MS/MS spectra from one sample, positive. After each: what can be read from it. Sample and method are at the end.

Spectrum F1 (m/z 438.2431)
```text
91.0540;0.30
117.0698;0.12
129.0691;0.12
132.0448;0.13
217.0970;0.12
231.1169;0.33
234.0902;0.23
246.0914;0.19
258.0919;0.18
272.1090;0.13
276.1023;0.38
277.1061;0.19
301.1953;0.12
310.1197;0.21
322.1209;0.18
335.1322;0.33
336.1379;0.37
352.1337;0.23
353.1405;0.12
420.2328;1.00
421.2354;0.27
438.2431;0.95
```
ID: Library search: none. No confident formula. Losses from the precursor: H2O to 420.2328. Fragments with one fitting formula: 129.0691 C10H9+, 117.0698 C9H9+, 91.0540 C7H7+. Observed at 6.2 min.

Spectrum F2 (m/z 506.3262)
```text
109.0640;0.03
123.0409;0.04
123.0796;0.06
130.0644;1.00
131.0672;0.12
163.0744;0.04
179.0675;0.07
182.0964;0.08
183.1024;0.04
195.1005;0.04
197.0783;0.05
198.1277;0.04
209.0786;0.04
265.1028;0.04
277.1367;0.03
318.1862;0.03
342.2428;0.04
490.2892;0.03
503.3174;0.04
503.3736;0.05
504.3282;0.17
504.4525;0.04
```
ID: Ion formula probably C32H44NO4+. (p = 0.80). Observed at 6.1 min.
Assigned peaks: 342.2428 = C22H32NO2+; 182.0964 = C13H12N+; 163.0744 = C10H11O2+; 130.0644 = C9H8N+

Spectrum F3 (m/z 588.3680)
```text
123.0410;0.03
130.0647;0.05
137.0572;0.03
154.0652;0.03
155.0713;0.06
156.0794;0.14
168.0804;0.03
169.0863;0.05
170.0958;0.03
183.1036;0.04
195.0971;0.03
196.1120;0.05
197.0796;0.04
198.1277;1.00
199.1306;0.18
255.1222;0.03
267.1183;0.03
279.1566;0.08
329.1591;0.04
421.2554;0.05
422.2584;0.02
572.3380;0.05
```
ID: Ion formula probably C37H50NO5+. (p = 0.55). Observed at 6.3 min.
Assigned peaks: 279.1566 = C16H23O4+; 198.1277 = C14H16N+; 196.1120 = C14H14N+; 156.0794 = C11H10N+; 130.0647 = C9H8N+
Candidates for C37H49NO5 [M+H]+, with the chance of each: 38% terpendole L, CC(C)=CCc1cccc2[nH]c3c(c12)CC1CCC2(O)C45OC4C4OC(C=C(C)C)OC(C)(C)C4OC5CCC2(C)C31C; 4% Tolypocladin L, CC(C)=CCc1ccc2c3c([nH]c2c1)C1(C)C(CCC2(O)C45OC4C4OC(C=C(C)C)OC(C)(C)C4OC5CCC12C)C3; 58% none of these

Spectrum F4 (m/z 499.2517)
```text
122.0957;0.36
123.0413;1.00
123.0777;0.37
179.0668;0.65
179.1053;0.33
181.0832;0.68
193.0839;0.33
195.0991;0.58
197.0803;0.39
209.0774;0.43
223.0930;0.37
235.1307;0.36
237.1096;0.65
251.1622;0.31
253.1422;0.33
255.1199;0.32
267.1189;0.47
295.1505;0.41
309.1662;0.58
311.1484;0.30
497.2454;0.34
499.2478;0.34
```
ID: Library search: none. Candidate ion formulas, none certain: C23H40NaO10+ 0.15. Fragments with one fitting formula: 122.0957 C8H12N+. Observed at 6.6 min.

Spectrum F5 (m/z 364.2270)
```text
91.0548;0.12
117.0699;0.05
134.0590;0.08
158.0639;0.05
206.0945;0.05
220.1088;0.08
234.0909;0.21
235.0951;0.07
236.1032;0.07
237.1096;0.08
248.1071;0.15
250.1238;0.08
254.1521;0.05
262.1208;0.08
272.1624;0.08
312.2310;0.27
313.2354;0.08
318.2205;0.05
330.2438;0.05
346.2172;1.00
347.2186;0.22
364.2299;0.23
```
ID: Likely formula C24H29NO2 ([M+H]+, ion C24H30NO2+). Observed at 6.2 min.

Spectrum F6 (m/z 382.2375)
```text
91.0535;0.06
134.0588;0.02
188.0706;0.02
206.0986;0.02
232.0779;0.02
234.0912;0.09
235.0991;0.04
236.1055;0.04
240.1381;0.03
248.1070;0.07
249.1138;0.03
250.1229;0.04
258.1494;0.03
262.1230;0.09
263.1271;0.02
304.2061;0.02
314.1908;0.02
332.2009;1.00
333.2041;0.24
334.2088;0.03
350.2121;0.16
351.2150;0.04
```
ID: Likely formula C24H31NO3 ([M+H]+, ion C24H32NO3+). (p = 0.84). Observed at 6.0 min.
Assigned peaks: 332.2009 = C23H26NO+; 250.1229 = C17H16NO+; 91.0535 = C7H7+

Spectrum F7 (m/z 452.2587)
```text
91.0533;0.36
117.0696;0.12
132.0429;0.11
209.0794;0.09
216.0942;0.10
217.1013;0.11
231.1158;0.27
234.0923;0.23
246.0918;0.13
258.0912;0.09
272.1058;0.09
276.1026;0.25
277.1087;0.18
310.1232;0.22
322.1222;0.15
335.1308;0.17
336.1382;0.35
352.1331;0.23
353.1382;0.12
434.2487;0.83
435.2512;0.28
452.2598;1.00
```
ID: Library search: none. No confident formula. Fragments with one fitting formula: 117.0696 C9H9+, 91.0533 C7H7+. Observed at 6.3 min.

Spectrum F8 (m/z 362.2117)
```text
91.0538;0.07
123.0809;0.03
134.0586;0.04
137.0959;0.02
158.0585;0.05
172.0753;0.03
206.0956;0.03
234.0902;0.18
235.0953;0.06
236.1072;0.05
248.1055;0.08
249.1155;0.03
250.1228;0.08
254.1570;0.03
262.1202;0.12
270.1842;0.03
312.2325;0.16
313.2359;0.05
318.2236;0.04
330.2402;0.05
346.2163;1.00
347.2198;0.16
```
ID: Ion formula probably C24H28NO2+. Observed at 6.1 min.

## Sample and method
Source: Volutella ciliata
Acquired on: impact HD
Preparation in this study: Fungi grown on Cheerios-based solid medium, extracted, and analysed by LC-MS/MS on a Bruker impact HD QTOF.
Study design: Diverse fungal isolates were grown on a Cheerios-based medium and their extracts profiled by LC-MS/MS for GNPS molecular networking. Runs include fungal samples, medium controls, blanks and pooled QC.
Material: fungal culture extract
Medium: Cheerios-based medium
Title: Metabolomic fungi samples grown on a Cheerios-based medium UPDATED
Keywords: Metabolomic, fungi, Microbes, Cheerios
MassIVE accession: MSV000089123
